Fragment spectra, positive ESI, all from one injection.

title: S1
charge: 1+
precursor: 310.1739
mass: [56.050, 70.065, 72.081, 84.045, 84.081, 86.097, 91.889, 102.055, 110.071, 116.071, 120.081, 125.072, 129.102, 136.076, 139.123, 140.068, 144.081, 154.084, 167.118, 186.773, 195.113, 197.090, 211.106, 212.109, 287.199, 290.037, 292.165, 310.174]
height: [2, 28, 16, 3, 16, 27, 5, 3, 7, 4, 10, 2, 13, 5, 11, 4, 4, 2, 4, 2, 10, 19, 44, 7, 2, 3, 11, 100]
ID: Likely formula C13H25N3O4 ([M+Na]+, ion C13H25N3NaO4+). RT 2.1 min.
Ranked candidates for C13H25N3O4 [M+Na]+: Ile-Gly-Val, CCC(C)C(N)C(=O)NCC(=O)NC(C(=O)O)C(C)C, p=0.12 | not listed, p=0.88
Peaks: 56.050 C3H6N+ | 70.065 C4H8N+ | 72.081 C4H10N+ | 84.045 C4H6NO+ | 84.081 C5H10N+ | 86.097 C5H12N+ | 102.055 C4H8NO2+ | 110.071 C5H8N3+ | 116.071 C5H10NO2+ (loss of C8H15N2NaO2) | 120.081 C8H10N+ (loss of C5H15N2NaO4) | 125.072 C6H9N2O+ (loss of C7H16NNaO3) | 129.102 C6H13N2O+ (loss of C7H12NNaO3) | 136.076 C8H10NO+ (loss of C5H15N2NaO3) | 139.123 C8H15N2+ (loss of C5H10NNaO4) | 140.068 C5H11NNaO2+ (loss of C8H14N2O2) | 144.081 C10H10N+ (loss of C3H15N2NaO4) | 154.084 C6H13NNaO2+ (loss of C7H12N2O2) | 167.118 C9H15N2O+ (loss of C4H10NNaO3) | 195.113 C10H15N2O2+ (loss of C3H10NNaO2) | 197.090 C7H14N2NaO3+ (loss of C6H11NO) | 211.106 C8H16N2NaO3+ (loss of C5H9NO) | 310.174 precursor

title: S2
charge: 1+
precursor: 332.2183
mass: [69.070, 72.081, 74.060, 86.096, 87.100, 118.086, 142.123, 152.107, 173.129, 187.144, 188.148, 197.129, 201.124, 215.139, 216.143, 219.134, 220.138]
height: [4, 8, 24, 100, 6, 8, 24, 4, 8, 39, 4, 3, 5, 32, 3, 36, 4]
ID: Tentatively Ile-Thr-Val, CCC(C)C(N)C(=O)NC(C(=O)NC(C(=O)O)C(C)C)C(C)O or a related isomer (C15H29N3O5, [M+H]+). Likely class: Polypeptides. RT 2.2 min.
Ranked candidates for C15H29N3O5 [M+H]+: Ile-Thr-Val, CCC(C)C(N)C(=O)NC(C(=O)NC(C(=O)O)C(C)C)C(C)O, p=0.41 | Leu-Thr-Val, CC(C)CC(N)C(=O)NC(C(=O)NC(C(=O)O)C(C)C)C(C)O, p=0.07 | not listed, p=0.52
Peaks: 69.070 C5H9+ | 72.081 C4H10N+ | 74.060 C3H8NO+ | 86.096 C5H12N+ | 118.086 C5H12NO2+ | 142.123 C8H16NO+ (loss of C7H14N2O4) | 152.107 C9H14NO+ (loss of C6H16N2O4) | 173.129 C8H17N2O2+ (loss of C7H13NO3) | 187.144 C9H19N2O2+ (loss of C6H11NO3) | 201.124 C9H17N2O3+ (loss of C6H13NO2) | 215.139 C10H19N2O3+ (loss of C5H11NO2) | 219.134 C9H19N2O4+ (loss of C6H11NO)

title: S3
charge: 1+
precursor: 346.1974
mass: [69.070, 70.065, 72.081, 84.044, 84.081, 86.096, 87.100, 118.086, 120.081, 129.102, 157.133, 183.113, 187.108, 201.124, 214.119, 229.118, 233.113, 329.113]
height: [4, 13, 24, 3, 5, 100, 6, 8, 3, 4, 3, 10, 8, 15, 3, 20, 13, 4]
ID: Tentatively Ile-Asp-Val, CCC(C)C(N)C(=O)NC(CC(=O)O)C(=O)NC(C(=O)O)C(C)C or a related isomer (C15H27N3O6, [M+H]+). Likely class: Polypeptides. RT 2.2 min.
Ranked candidates for C15H27N3O6 [M+H]+: Ile-Asp-Val, CCC(C)C(N)C(=O)NC(CC(=O)O)C(=O)NC(C(=O)O)C(C)C, p=0.48 | Leu-Asp-Val, CC(C)CC(N)C(=O)NC(CC(=O)O)C(=O)NC(C(=O)O)C(C)C, p=0.17 | not listed, p=0.35
Peaks: 69.070 C5H9+ | 70.065 C4H8N+ | 72.081 C4H10N+ | 84.081 C5H10N+ | 86.096 C5H12N+ | 118.086 C5H12NO2+ | 129.102 C6H13N2O+ | 183.113 C9H15N2O2+ (loss of C6H13NO4) | 187.108 C8H15N2O3+ (loss of C7H13NO3) | 201.124 C9H17N2O3+ (loss of C6H11NO3) | 229.118 C10H17N2O4+ (loss of C5H11NO2) | 233.113 C9H17N2O5+ (loss of C6H11NO)

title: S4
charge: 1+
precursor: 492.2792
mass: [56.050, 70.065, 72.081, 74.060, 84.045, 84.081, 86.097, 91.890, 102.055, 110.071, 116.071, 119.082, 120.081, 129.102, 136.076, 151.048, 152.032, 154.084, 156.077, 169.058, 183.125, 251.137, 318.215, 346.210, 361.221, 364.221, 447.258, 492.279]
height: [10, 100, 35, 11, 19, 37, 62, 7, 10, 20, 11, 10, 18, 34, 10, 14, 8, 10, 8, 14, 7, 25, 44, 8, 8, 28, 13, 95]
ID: Likely formula C22H39N5O6 ([M+Na]+, ion C22H39N5NaO6+). RT 2.2 min.
Peaks: 56.050 C3H6N+ | 70.065 C4H8N+ | 72.081 C4H10N+ | 74.060 C3H8NO+ | 84.045 C4H6NO+ | 84.081 C5H10N+ | 86.097 C5H12N+ | 102.055 C4H8NO2+ | 110.071 C5H8N3+ | 116.071 C5H10NO2+ | 119.082 C4H11N2O2+ | 120.081 C8H10N+ | 129.102 C6H13N2O+ | 136.076 C8H10NO+ | 151.048 C5H8N2NaO2+ | 152.032 C5H7NNaO3+ | 154.084 C6H13NNaO2+ | 156.077 C6H10N3O2+ | 169.058 C5H10N2NaO3+ | 183.125 C8H15N4O+ | 251.137 C11H20N2NaO3+ | 318.215 C16H29N3NaO2+ (loss of C6H10N2O4) | 346.210 C17H29N3NaO3+ (loss of C5H10N2O3) | 361.221 C17H30N4NaO3+ (loss of C5H9NO3) | 364.221 C17H31N3NaO4+ (loss of C5H8N2O2) | 447.258 C21H36N4NaO5+ (loss of CH3NO) | 492.279 precursor

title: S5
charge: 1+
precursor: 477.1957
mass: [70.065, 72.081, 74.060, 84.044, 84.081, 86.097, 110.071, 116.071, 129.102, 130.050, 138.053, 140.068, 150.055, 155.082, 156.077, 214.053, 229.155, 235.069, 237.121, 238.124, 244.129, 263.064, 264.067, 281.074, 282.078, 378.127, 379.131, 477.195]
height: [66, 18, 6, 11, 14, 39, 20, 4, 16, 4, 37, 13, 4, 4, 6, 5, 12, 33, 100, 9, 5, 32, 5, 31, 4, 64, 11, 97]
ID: Likely formula C20H30N4O8 ([M+Na]+, ion C20H30N4NaO8+). RT 2.1 min.
Ranked candidates for C20H30N4O8 [M+Na]+: CC(C)C(NC(=O)C1CCCN1C(=O)C(CCC(=O)O)NC(=O)C1CCC(=O)N1)C(=O)O (in silico), p=0.19 | not listed, p=0.81
Peaks: 70.065 C4H8N+ | 72.081 C4H10N+ | 74.060 C3H8NO+ | 84.044 C4H6NO+ | 84.081 C5H10N+ | 86.097 C5H12N+ | 110.071 C5H8N3+ | 116.071 C5H10NO2+ | 129.102 C6H13N2O+ | 138.053 C5H9NNaO2+ | 140.068 C5H11NNaO2+ | 150.055 C8H8NO2+ | 156.077 C6H10N3O2+ | 229.155 C11H21N2O3+ | 235.069 C9H12N2NaO4+ | 237.121 C10H18N2NaO3+ | 244.129 C10H18N3O4+ | 263.064 C10H12N2NaO5+ | 281.074 C10H14N2NaO6+ (loss of C10H16N2O2) | 378.127 C15H21N3NaO7+ (loss of C5H9NO) | 477.195 precursor

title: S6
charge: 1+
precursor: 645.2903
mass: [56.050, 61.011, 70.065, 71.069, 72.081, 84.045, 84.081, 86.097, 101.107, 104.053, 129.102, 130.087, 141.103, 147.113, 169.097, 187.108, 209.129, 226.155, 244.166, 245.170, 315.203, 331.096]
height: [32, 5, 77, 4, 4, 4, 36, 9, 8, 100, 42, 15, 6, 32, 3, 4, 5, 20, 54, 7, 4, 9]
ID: Small ions: 147.113 C6H15N2O2+, 141.103 C7H13N2O+, 130.087 C6H12NO2+, 129.102 C6H13N2O+, 101.107 C5H13N2+, 86.097 C5H12N+, 84.081 C5H10N+, 70.065 C4H8N+, 56.050 C3H6N+. RT 2.2 min.

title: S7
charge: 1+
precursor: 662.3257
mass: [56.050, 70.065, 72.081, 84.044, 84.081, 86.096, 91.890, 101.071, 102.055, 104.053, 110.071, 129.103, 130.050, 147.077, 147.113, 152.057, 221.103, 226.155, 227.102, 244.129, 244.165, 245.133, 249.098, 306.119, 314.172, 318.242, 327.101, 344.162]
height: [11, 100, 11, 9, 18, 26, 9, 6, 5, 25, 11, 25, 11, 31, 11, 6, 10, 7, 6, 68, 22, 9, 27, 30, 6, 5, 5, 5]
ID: Likely formula C29H43N9O9 ([M+H]+, ion C29H44N9O9+). Likely class: Polypeptides. A better scan would help confirm this. RT 2.2 min.
Ranked candidates for C29H43N9O9 [M+H]+: CC(C)CC(NC(=O)CNC(=O)C(Cc1cnc[nH]1)NC(=O)C1CCC(=O)N1)C(=O)N1CCCC1C(=O)NC(CCC(N)=O)C(=O)O (in silico), p=0.11 | CCC(C)C(NC(=O)CNC(=O)C(Cc1cnc[nH]1)NC(=O)C1CCC(=O)N1)C(=O)N1CCCC1C(=O)NC(CCC(N)=O)C(=O)O (in silico), p=0.08 | not listed, p=0.81
Peaks: 56.050 C3H6N+ | 70.065 C4H8N+ | 72.081 C4H10N+ | 84.044 C4H6NO+ | 84.081 C5H10N+ | 86.096 C5H12N+ | 101.071 C4H9N2O+ | 102.055 C4H8NO2+ | 110.071 C5H8N3+ | 129.103 C6H13N2O+ | 130.050 C5H8NO3+ | 147.077 C5H11N2O3+ | 147.113 C6H15N2O2+ | 152.057 C5H6N5O+ | 221.103 C10H13N4O2+ | 226.155 C11H20N3O2+ | 244.129 C10H18N3O4+ | 244.165 C11H22N3O3+ | 314.172 C14H24N3O5+

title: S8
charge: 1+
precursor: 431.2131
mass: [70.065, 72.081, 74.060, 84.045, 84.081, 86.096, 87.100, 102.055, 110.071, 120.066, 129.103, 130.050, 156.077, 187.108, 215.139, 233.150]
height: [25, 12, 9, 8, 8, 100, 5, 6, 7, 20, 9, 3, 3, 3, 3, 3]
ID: Best ion formula, uncertain: C18H31N4O8+. RT 2.1 min.
Peaks: 70.065 C4H8N+ | 72.081 C4H10N+ | 74.060 C3H8NO+ | 84.045 C4H6NO+ | 84.081 C5H10N+ | 86.096 C5H12N+ | 102.055 C4H8NO2+ | 110.071 C5H8N3+ | 120.066 C4H10NO3+ | 129.103 C6H13N2O+

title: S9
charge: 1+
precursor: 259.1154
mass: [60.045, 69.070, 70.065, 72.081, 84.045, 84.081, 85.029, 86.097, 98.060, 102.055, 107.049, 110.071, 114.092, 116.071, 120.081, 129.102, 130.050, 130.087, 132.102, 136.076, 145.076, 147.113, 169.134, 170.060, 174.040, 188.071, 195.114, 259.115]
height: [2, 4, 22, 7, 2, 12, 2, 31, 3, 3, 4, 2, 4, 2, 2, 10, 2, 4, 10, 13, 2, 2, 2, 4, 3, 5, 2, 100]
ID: Small ions: 147.113 C6H15N2O2+, 145.076 C9H9N2+, 136.076 C8H10NO+, 130.087 C6H12NO2+, 129.102 C6H13N2O+, 120.081 C8H10N+, 116.071 C5H10NO2+, 114.092 C6H12NO+, 110.071 C5H8N3+, 107.049 C7H7O+, 102.055 C4H8NO2+, 98.060 C5H8NO+, 86.097 C5H12N+, 84.081 C5H10N+, 84.045 C4H6NO+, 72.081 C4H10N+, 70.065 C4H8N+, 69.070 C5H9+, 60.045 C2H6NO+. RT 2.1 min.

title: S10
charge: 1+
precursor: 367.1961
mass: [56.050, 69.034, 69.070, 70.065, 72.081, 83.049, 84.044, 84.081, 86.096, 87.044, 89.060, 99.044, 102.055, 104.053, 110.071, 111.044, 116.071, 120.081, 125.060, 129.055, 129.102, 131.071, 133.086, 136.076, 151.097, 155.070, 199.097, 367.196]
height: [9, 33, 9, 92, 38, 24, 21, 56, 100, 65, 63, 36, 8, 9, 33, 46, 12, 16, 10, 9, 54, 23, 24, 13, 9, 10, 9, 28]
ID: Likely formula C15H28N4O5 ([M+Na]+, ion C15H28N4NaO5+). This ion alone may not settle the call. RT 2.2 min.
Peaks: 56.050 C3H6N+ | 69.034 C4H5O+ | 69.070 C5H9+ | 70.065 C4H8N+ | 72.081 C4H10N+ | 83.049 C5H7O+ | 84.044 C4H6NO+ | 84.081 C5H10N+ | 86.096 C5H12N+ | 87.044 C4H7O2+ | 89.060 C4H9O2+ | 99.044 C5H7O2+ | 102.055 C4H8NO2+ | 110.071 C5H8N3+ | 111.044 C6H7O2+ | 116.071 C5H10NO2+ | 120.081 C8H10N+ | 125.060 C7H9O2+ | 129.055 C6H9O3+ | 129.102 C6H13N2O+ | 131.071 C6H11O3+ | 133.086 C6H13O3+ | 136.076 C8H10NO+ | 151.097 C6H15O4+ | 155.070 C8H11O3+ | 199.097 C10H15O4+ (loss of C5H13N4NaO) | 367.196 precursor

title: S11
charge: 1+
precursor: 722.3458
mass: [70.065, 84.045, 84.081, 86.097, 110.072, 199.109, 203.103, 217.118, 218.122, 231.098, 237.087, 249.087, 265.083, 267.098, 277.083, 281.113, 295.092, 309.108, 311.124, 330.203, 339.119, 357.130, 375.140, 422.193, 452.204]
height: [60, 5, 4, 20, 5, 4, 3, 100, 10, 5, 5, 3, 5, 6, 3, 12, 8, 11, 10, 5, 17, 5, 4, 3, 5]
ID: Small ions: 86.097 C5H12N+, 84.045 C4H6NO+, 70.065 C4H8N+. RT 2.2 min.

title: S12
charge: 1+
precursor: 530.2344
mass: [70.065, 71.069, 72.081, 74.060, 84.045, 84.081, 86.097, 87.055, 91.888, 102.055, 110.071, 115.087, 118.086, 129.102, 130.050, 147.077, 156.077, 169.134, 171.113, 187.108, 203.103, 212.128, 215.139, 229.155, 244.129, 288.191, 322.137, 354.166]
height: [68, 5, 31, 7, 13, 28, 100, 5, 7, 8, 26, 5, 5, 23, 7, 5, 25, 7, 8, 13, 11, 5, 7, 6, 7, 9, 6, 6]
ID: Small ions: 171.113 C8H15N2O2+, 169.134 C9H17N2O+, 156.077 C6H10N3O2+, 147.077 C5H11N2O3+, 130.050 C5H8NO3+, 129.102 C6H13N2O+, 110.071 C5H8N3+, 102.055 C4H8NO2+, 87.055 C3H7N2O+, 86.097 C5H12N+, 84.081 C5H10N+, 84.045 C4H6NO+, 74.060 C3H8NO+, 72.081 C4H10N+, 70.065 C4H8N+. Ranked ion formulas (unconfirmed): C23H36N3O11+ (97% of fragment height). RT 2.1 min.

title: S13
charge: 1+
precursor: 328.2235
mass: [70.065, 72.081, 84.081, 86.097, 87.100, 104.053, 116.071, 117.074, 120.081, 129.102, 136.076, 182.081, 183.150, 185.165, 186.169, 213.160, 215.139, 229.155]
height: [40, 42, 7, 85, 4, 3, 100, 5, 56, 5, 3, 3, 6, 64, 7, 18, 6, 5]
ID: Tentatively Leu-Val-Pro, CC(C)CC(N)C(=O)NC(C(=O)N1CCCC1C(=O)O)C(C)C or a related isomer (C16H29N3O4, [M+H]+). Likely class: Carboxylic acids and derivatives. RT 2.2 min.
Ranked candidates for C16H29N3O4 [M+H]+: Ile-Val-Pro, CCC(C)C(N)C(=O)NC(C(=O)N1CCCC1C(=O)O)C(C)C, p=0.10 | Val-Ile-Pro, CCC(C)C(NC(=O)C(N)C(C)C)C(=O)N1CCCC1C(=O)O, p=0.08 | Leu-Val-Pro, CC(C)CC(N)C(=O)NC(C(=O)N1CCCC1C(=O)O)C(C)C, p=0.06 | Val-Leu-Pro, CC(C)CC(NC(=O)C(N)C(C)C)C(=O)N1CCCC1C(=O)O, p=0.04 | not listed, p=0.72
Peaks: 70.065 C4H8N+ | 72.081 C4H10N+ | 84.081 C5H10N+ | 86.097 C5H12N+ | 116.071 C5H10NO2+ | 120.081 C8H10N+ | 129.102 C6H13N2O+ (loss of C10H17NO3) | 183.150 C10H19N2O+ (loss of C6H11NO3) | 185.165 C10H21N2O+ (loss of C6H9NO3) | 213.160 C11H21N2O2+ (loss of C5H9NO2) | 215.139 C10H19N2O3+ (loss of C6H11NO) | 229.155 C11H21N2O3+ (loss of C5H9NO)

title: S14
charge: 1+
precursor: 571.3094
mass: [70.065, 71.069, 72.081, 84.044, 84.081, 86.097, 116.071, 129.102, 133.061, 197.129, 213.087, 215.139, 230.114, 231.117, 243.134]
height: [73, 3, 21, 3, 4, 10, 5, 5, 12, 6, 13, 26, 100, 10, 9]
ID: Small ions: 86.097 C5H12N+, 72.081 C4H10N+, 70.065 C4H8N+. RT 2.1 min.

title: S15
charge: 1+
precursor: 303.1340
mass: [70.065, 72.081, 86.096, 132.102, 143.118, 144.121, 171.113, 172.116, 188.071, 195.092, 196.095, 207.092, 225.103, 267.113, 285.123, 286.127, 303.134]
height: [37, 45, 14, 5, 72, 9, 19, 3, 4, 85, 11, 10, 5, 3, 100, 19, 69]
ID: [M+H]+ of C16H18N2O4; best candidate, uncertain: Aspergillspin B, OCC(O)C(O)CC(O)c1nccc2c1[nH]c1ccccc12. RT 2.1 min.
Ranked candidates for C16H18N2O4 [M+H]+: Aspergillspin B, OCC(O)C(O)CC(O)c1nccc2c1[nH]c1ccccc12, p=0.53 | not listed, p=0.47
Peaks: 70.065 C4H8N+ | 72.081 C4H10N+ | 86.096 C5H12N+ | 132.102 C6H14NO2+ (loss of C10H5NO2) | 171.113 C8H15N2O2+ (loss of C8H4O2) | 195.092 C13H11N2+ (loss of C3H8O4) | 207.092 C14H11N2+ (loss of C2H8O4) | 225.103 C14H13N2O+ (loss of C2H6O3) | 285.123 C16H17N2O3+ (loss of H2O) | 303.134 precursor

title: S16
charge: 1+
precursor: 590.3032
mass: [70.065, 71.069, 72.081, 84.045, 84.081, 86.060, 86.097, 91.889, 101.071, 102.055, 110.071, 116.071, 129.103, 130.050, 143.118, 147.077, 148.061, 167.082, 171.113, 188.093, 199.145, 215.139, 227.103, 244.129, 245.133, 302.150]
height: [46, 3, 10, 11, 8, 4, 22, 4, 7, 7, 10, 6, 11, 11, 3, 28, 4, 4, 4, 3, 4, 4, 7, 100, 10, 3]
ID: Best ion formula, uncertain: C25H44N5O11+. RT 2.1 min.
Peaks: 70.065 C4H8N+ | 72.081 C4H10N+ | 84.045 C4H6NO+ | 84.081 C5H10N+ | 86.097 C5H12N+ | 101.071 C4H9N2O+ | 102.055 C4H8NO2+ | 110.071 C5H8N3+ | 116.071 C5H10NO2+ | 129.103 C6H13N2O+ | 130.050 C5H8NO3+ | 147.077 C5H11N2O3+ | 148.061 C5H10NO4+ | 215.139 C10H19N2O3+ | 227.103 C10H15N2O4+ | 244.129 C10H18N3O4+

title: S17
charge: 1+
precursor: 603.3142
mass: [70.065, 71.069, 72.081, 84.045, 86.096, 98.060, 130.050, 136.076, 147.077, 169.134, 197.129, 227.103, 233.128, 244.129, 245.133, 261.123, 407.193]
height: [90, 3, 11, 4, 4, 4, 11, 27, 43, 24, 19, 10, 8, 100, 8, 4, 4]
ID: Likely CC(C)C(N)C(=O)N1CCCC1C(=O)NC(Cc1ccc(O)cc1)C(=O)N1CCCC1C(=O)NC(CCC(N)=O)C(=O)O or a close isomer (C29H42N6O8, [M+H]+). Likely class: Polypeptides. RT 2.2 min.
Ranked candidates for C29H42N6O8 [M+H]+: CC(C)C(N)C(=O)N1CCCC1C(=O)NC(Cc1ccc(O)cc1)C(=O)N1CCCC1C(=O)NC(CCC(N)=O)C(=O)O, p=0.79 | not listed, p=0.21
Peaks: 70.065 C4H8N+ | 72.081 C4H10N+ | 86.096 C5H12N+ | 98.060 C5H8NO+ | 130.050 C5H8NO3+ | 136.076 C8H10NO+ | 147.077 C5H11N2O3+ | 169.134 C9H17N2O+ | 197.129 C10H17N2O2+ | 227.103 C10H15N2O4+ | 233.128 C13H17N2O2+ | 244.129 C10H18N3O4+ | 261.123 C14H17N2O3+

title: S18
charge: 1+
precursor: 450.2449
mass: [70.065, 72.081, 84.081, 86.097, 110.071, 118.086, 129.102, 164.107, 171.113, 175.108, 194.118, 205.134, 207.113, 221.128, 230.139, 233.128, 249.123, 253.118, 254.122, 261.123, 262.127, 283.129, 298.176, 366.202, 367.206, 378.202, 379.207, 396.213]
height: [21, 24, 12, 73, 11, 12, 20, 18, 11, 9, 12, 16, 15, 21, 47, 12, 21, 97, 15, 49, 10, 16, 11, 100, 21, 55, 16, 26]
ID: Likely magnesium adduct ion: MgC18H39N4O5Cl+. RT 2.1 min.

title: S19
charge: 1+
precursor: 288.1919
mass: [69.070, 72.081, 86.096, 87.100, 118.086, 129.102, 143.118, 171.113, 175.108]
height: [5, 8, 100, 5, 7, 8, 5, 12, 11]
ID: Tentatively Ile-Gly-Val, CCC(C)C(N)C(=O)NCC(=O)NC(C(=O)O)C(C)C or a related isomer (C13H25N3O4, [M+H]+). Likely class: Polypeptides. RT 2.1 min.
Ranked candidates for C13H25N3O4 [M+H]+: Ile-Gly-Val, CCC(C)C(N)C(=O)NCC(=O)NC(C(=O)O)C(C)C, p=0.57 | Leu-Gly-Val, CC(C)CC(N)C(=O)NCC(=O)NC(C(=O)O)C(C)C, p=0.06 | not listed, p=0.37
Peaks: 69.070 C5H9+ | 72.081 C4H10N+ | 86.096 C5H12N+ | 118.086 C5H12NO2+ (loss of C8H14N2O2) | 129.102 C6H13N2O+ (loss of C7H13NO3) | 143.118 C7H15N2O+ (loss of C6H11NO3) | 171.113 C8H15N2O2+ (loss of C5H11NO2) | 175.108 C7H15N2O3+ (loss of C6H11NO)

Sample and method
Organism: Lactobacillus acidophilus
Mass spectrometer: Q Exactive
Preparation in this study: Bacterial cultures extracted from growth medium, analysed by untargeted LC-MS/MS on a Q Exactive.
Strain: G000011985 | Lactobacillus acidophilus ATCC 832
Dataset: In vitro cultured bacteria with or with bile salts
